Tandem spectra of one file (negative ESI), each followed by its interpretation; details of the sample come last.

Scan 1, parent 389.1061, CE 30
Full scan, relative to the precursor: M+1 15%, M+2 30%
'79.956': 2, '194.049': 100 <C6H12NO4S->, '196.046': 3, '197.049': 3
Result: Tentative composition C12H25N2O8S2-. RT 6.3 min.

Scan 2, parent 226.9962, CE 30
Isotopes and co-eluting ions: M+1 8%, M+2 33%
'57.033': 17 <C3H5O->, '68.997': 5 <C3HO2->, '71.013': 19 <C3H3O2->, '73.028': 6 <C3H5O2->, '83.013': 12 <C4H3O2->, '85.028': 16 <C4H5O2->, '99.008': 100 <C4H3O3->, '111.008': 55 <C5H3O3->, '112.987': 95 <C4HO4->, '129.018': 32 <C5H5O4- (CH3ClO3 lost)>, '142.997': 11 <C5H3O5- (CH5ClO2 lost)>, '173.008': 29 <C6H5O6- (H3ClO lost)>, '191.019': 4, '213.909': 5, '226.996': 17 <C6H8ClO7- precursor>
Result: Likely formula C6H9ClO7 ([M-H]-, ion C6H8ClO7-). RT 6.3 min.
Chance of each structure: O=C1OC(C(O)CO)C2(O)OC12O as [M+Cl]- 0.08 | 5-[(1S)-1,2-dihydroxyethyl]-4-hydroperoxyoxolane-2,3-dione, O=C1OC(C(O)CO)C(OO)C1=O as [M+Cl]- 0.07 | 5-[(1S)-1,2-dihydroxyethyl]-3,3-dihydroxyoxolane-2,4-dione, O=C1OC(C(O)CO)C(=O)C1(O)O as [M+Cl]- 0.06 | O=C(O)C(O)C(O)C(Cl)C(O)C(=O)O as [M-H]- (in silico) 0.04 | none of these 0.75

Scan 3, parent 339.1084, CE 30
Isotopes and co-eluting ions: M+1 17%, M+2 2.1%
'71.013': 39 <C3H3O2->, '115.003': 38 <C4H3O4->, '133.013': 35 <C4H5O5->, '135.117': 19 <C10H15->, '147.044': 3, '149.024': 13 <C8H5O3->, '164.047': 42 <C9H8O3-•>, '179.071': 5, '179.107': 100 <C11H15O2->, '208.037': 6, '223.061': 84, '223.097': 29
Result: Likely formula C16H20O8 ([M-H]-, ion C16H19O8-). RT 6.5 min.

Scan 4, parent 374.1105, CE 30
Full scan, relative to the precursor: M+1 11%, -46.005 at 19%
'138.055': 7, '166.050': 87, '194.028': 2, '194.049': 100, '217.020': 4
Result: Probably not a sample metabolite as such: magnesium adduct ion, MgC12H22N4O6S-. RT 6.3 min.

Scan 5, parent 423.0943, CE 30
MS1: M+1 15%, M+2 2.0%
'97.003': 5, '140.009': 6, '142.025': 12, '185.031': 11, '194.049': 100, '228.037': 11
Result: No confident match or formula. RT 6.4 min.

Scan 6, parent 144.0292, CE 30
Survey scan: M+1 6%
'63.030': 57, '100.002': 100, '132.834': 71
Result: The ion is C5H6NO4-. This scan alone may not settle the call. RT 6.5 min.

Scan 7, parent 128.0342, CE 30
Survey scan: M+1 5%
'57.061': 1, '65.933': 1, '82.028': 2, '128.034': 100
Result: Tentative composition C5H6NO3-. This scan alone may not settle the call. RT 6.4 min.

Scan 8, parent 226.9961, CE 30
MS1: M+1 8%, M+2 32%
'57.033': 14 <C3H5O->, '71.013': 19 <C3H3O2->, '73.028': 5 <C3H5O2->, '83.013': 11 <C4H3O2->, '85.028': 15 <C4H5O2->, '99.008': 100 <C4H3O3->, '111.008': 47 <C5H3O3->, '112.987': 81 <C4HO4->, '129.018': 29 <C5H5O4- (CH3ClO3 lost)>, '142.998': 10 <C5H3O5- (CH5ClO2 lost)>, '173.008': 31 <C6H5O6- (H3ClO lost)>, '191.019': 5 <C6H7O7- (HCl lost)>, '226.996': 15 <C6H8ClO7- precursor>
Result: Likely formula C6H9ClO7 ([M-H]-, ion C6H8ClO7-). RT 6.4 min.
Chance of each structure: O=C1OC(C(O)CO)C2(O)OC12O as [M+Cl]- 0.08 | 5-[(1S)-1,2-dihydroxyethyl]-4-hydroperoxyoxolane-2,3-dione, O=C1OC(C(O)CO)C(OO)C1=O as [M+Cl]- 0.07 | 5-[(1S)-1,2-dihydroxyethyl]-3,3-dihydroxyoxolane-2,4-dione, O=C1OC(C(O)CO)C(=O)C1(O)O as [M+Cl]- 0.06 | O=C(O)C(O)C(O)C(Cl)C(O)C(=O)O as [M-H]- (in silico) 0.04 | none of these 0.75

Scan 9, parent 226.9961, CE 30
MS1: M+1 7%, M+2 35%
'57.033': 14 <C3H5O->, '71.013': 17 <C3H3O2->, '73.028': 6 <C3H5O2->, '83.012': 12 <C4H3O2->, '85.028': 15 <C4H5O2->, '99.008': 100 <C4H3O3->, '101.023': 3, '111.008': 44 <C5H3O3->, '112.987': 81 <C4HO4->, '129.018': 27 <C5H5O4- (CH3ClO3 lost)>, '142.998': 11 <C5H3O5- (CH5ClO2 lost)>, '173.008': 31 <C6H5O6- (H3ClO lost)>, '191.019': 5 <C6H7O7- (HCl lost)>, '208.985': 3, '226.996': 13 <C6H8ClO7- precursor>
Result: Likely formula C6H9ClO7 ([M-H]-, ion C6H8ClO7-). RT 6.4 min.
Chance of each structure: O=C1OC(C(O)CO)C2(O)OC12O as [M+Cl]- 0.08 | 5-[(1S)-1,2-dihydroxyethyl]-4-hydroperoxyoxolane-2,3-dione, O=C1OC(C(O)CO)C(OO)C1=O as [M+Cl]- 0.07 | 5-[(1S)-1,2-dihydroxyethyl]-3,3-dihydroxyoxolane-2,4-dione, O=C1OC(C(O)CO)C(=O)C1(O)O as [M+Cl]- 0.06 | O=C(O)C(O)C(O)C(Cl)C(O)C(=O)O as [M-H]- (in silico) 0.04 | none of these 0.75

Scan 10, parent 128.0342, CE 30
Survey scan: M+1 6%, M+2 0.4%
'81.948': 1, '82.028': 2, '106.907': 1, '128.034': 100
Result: Tentative composition C5H6NO3-. This scan alone may not settle the call. RT 6.4 min.

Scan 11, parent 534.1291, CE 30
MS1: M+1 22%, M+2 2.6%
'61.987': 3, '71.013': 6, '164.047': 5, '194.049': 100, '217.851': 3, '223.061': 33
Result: Small ions: 71.013 C3H3O2-. Candidate ion formulas, none certain: C21H28NO13S-, score 0.21. RT 6.4 min.

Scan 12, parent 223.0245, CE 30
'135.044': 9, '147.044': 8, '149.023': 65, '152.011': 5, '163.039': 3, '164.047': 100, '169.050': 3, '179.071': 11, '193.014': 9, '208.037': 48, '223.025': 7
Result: Likely formula C10H8O6 ([M-H]-, ion C10H7O6-). Some main peaks are unassigned, so the spectrum may be mixed. The spectrum may be mixed. RT 6.3 min.

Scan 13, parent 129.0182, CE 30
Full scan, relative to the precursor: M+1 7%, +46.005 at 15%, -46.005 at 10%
'57.033': 61 <C3H5O- (C2O3 lost)>, '67.018': 100 <C4H3O- (CH2O3 lost)>, '100.076': 14
Result: The ion is C5H5O4-. This scan alone may not settle the call. RT 6.5 min.

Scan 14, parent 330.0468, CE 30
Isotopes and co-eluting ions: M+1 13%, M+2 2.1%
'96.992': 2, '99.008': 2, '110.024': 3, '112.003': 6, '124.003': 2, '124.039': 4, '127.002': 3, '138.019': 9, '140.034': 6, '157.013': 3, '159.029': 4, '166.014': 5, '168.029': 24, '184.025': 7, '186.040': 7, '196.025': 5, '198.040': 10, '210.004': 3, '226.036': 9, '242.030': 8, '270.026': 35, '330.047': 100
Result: Small ions: 140.034 C6H6NO3-, 127.002 C5H3O4-, 112.003 C4H2NO3-, 110.024 C5H4NO2-, 99.008 C4H3O3-. RT 6.5 min.

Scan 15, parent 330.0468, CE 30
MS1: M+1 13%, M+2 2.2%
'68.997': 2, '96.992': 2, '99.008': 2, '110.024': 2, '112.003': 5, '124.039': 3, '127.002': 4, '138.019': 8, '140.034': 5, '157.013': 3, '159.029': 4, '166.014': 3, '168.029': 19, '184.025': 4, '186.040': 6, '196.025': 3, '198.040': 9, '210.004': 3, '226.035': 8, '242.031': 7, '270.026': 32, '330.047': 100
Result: Small ions: 140.034 C6H6NO3-, 127.002 C5H3O4-, 112.003 C4H2NO3-, 110.024 C5H4NO2-. RT 6.4 min.

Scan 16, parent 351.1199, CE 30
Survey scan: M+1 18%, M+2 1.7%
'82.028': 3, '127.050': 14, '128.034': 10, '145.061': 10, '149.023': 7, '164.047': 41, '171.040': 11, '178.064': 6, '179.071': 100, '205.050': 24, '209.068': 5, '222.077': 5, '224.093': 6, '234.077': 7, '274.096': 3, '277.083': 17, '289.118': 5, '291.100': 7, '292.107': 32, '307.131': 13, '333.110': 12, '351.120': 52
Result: Small ions: 128.034 C5H6NO3-. RT 6.5 min.

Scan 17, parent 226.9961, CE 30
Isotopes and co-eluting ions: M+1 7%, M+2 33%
'57.033': 15 <C3H5O->, '68.997': 3, '71.013': 17 <C3H3O2->, '73.028': 5 <C3H5O2->, '83.013': 11 <C4H3O2->, '85.028': 14 <C4H5O2->, '99.008': 100 <C4H3O3->, '111.008': 43 <C5H3O3->, '112.987': 79 <C4HO4->, '129.018': 26 <C5H5O4- (CH3ClO3 lost)>, '142.998': 10 <C5H3O5- (CH5ClO2 lost)>, '173.009': 30 <C6H5O6- (H3ClO lost)>, '191.020': 4, '226.996': 14 <C6H8ClO7- precursor>
Result: Likely formula C6H9ClO7 ([M-H]-, ion C6H8ClO7-). RT 6.5 min.
Chance of each structure: O=C1OC(C(O)CO)C2(O)OC12O as [M+Cl]- 0.08 | 5-[(1S)-1,2-dihydroxyethyl]-4-hydroperoxyoxolane-2,3-dione, O=C1OC(C(O)CO)C(OO)C1=O as [M+Cl]- 0.07 | 5-[(1S)-1,2-dihydroxyethyl]-3,3-dihydroxyoxolane-2,4-dione, O=C1OC(C(O)CO)C(=O)C1(O)O as [M+Cl]- 0.06 | O=C(O)C(O)C(O)C(Cl)C(O)C(=O)O as [M-H]- (in silico) 0.04 | none of these 0.75

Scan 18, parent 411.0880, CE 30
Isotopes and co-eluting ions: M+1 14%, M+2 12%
'194.049': 100 <C6H12NO4S->, '411.088': 17 <C12H24N2NaO8S2- precursor>
Result: Tentative composition C12H24N2NaO8S2-. This ion alone may not settle the call. RT 6.4 min.

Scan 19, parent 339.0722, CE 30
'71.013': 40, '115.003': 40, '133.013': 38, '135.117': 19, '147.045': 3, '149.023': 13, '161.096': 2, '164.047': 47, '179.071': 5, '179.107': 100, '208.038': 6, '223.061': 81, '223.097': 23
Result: [M-H]- of C15H16O9, probably Sinapoyl malate, COc1cc(C=CC(=O)OC(CC(=O)O)C(=O)O)cc(OC)c1O. The spectrum may be mixed. RT 6.4 min.

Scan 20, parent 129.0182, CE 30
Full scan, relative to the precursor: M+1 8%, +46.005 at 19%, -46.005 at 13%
'52.047': 14, '57.033': 55 <C3H5O- (C2O3 lost)>, '67.018': 100 <C4H3O- (CH2O3 lost)>
Result: The ion is C5H5O4-. This scan alone may not settle the call. RT 6.3 min.

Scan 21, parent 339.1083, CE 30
'71.013': 23 <C3H3O2->, '115.003': 12 <C4H3O4->, '133.013': 11 <C4H5O5->, '147.044': 3, '149.023': 15 <C8H5O3->, '164.047': 46 <C9H8O3-•>, '179.071': 6 <C10H11O3->, '179.107': 9 <C11H15O2->, '208.037': 6, '223.061': 100, '223.100': 2
Result: Likely formula C16H20O8 ([M-H]-, ion C16H19O8-). The spectrum may be mixed. RT 6.4 min.

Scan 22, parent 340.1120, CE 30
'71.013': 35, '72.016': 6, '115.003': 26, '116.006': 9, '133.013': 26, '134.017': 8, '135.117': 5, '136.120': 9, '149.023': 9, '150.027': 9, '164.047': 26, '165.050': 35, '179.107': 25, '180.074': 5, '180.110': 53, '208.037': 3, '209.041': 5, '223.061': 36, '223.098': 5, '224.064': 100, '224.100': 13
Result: Tentative composition C16H19O8-. The selected precursor is its M+1 isotope peak. The spectrum may be mixed. RT 6.4 min.

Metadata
Organism or sample type: Arabidopsis thaliana
Acquired on: Thermo Q Exactive HF hybrid Orbitrap
Method: HILIC amide, negative mode
Material: plant tissue
Study: Arabidopsis Nit1 knockout metabolomics
